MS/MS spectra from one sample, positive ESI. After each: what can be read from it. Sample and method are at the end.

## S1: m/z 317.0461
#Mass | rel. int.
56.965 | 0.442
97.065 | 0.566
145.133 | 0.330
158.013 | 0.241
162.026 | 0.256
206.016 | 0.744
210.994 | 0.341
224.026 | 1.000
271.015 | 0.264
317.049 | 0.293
Low-mass fragments fit 97.065 C6H9O+. It comes off at 0.5 min.

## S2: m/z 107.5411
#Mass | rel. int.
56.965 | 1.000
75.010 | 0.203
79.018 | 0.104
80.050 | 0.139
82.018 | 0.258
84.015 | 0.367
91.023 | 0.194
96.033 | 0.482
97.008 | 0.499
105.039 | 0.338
Not annotated. It comes off at 0.7 min.

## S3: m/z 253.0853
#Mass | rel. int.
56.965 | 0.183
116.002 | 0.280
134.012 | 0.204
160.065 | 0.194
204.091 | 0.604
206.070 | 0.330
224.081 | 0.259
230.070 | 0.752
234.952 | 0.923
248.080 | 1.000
Likely calcium adduct ion: CaC10H17N2O3+. It comes off at 2.3 min.

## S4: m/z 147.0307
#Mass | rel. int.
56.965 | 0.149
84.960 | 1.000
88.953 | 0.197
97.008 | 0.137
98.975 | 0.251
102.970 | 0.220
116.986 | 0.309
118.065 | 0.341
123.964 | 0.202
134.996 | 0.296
No annotation. It comes off at 2.9 min.

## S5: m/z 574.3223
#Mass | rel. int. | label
87.044 | 0.423 | C4H7O2+
89.060 | 1.000 | C4H9O2+
95.049 | 0.531 | C6H7O+
119.085 | 0.780 | C9H11+
131.086 | 0.483 | C10H11+
133.086 | 0.517 | 
171.138 | 0.632 | C10H19O2+
173.132 | 0.401 | C13H17+
199.148 | 0.786 | C15H19+
257.190 | 0.801 | C18H25O+
Likely formula C28H44O11 ([M+NH4]+, ion C28H48NO11+). It comes off at 5.7 min.

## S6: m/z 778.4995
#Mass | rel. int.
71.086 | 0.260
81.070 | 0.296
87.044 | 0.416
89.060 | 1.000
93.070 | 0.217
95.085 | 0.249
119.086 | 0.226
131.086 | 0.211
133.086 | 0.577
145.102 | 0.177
Low-mass fragments fit 145.102 C11H13+, 131.086 C10H11+, 119.086 C9H11+, 95.085 C7H11+, 93.070 C7H9+, 89.060 C4H9O2+, 87.044 C4H7O2+, 81.070 C6H9+, 71.086 C5H11+. Commonly read as 89.060 (polyethylene glycol unit), though other structures fit. It comes off at 7.9 min.

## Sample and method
Organism: Homo sapiens
Acquired on: Q Exactive
Study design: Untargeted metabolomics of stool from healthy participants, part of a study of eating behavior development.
Method: C18 RP-UHPLC, Q Exactive, positive mode
Material: stool
Clinical group: healthy
Extract: ethanol-water (9:1)
Dataset: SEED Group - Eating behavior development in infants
Keywords: Metabolomics
